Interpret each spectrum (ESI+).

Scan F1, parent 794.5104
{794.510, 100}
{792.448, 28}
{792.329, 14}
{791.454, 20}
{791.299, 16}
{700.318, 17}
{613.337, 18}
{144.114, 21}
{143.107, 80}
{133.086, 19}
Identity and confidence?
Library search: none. No formula scored well. Low-mass fragments fit 143.107 C8H15O2+. Observed at 271 s.

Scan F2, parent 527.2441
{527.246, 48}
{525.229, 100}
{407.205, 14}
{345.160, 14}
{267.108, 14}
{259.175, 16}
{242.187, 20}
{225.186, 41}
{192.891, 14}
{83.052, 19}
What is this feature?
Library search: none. No formula scored well. Observed at 284 s.

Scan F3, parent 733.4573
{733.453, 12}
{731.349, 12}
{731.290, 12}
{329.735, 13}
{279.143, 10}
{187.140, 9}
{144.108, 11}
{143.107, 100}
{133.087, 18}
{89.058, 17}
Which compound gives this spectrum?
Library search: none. No formula scored well. Low-mass fragments fit 143.107 C8H15O2+, 89.058 C4H9O2+. Possible markers: 89.058 (polyethylene glycol unit). Observed at 269 s.

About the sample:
Sample origin: Homo sapiens
Instrument: maXis
Preparation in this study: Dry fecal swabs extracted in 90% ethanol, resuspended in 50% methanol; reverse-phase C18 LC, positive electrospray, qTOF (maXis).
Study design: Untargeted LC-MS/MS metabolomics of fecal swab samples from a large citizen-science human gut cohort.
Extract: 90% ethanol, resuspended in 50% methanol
Material: feces
Clinical group: healthy
Data set: AmericanGut3K dataset
